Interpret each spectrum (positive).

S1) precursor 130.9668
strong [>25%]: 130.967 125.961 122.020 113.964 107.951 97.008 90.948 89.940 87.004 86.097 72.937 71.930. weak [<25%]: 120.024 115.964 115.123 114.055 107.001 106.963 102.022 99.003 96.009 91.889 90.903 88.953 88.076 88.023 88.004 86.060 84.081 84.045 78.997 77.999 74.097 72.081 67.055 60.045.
Reads as iron adduct ion (FeC2H5NO2+). Confidence 0.97. RT 0.9 min.

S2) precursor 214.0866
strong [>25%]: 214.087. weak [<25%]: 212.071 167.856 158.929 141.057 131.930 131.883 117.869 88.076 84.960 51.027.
Tentative composition C13H12NO2+. This scan alone may not settle the call. RT 0.9 min.

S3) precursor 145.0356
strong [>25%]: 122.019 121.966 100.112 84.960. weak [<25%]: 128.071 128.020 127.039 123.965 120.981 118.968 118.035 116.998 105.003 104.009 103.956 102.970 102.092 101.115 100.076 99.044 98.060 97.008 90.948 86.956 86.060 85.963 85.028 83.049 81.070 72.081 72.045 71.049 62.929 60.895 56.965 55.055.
Small ions: 99.044 C5H7O2+, 85.028 C4H5O2+, 71.049 C4H7O+. Formula: undetermined. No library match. RT 0.9 min.

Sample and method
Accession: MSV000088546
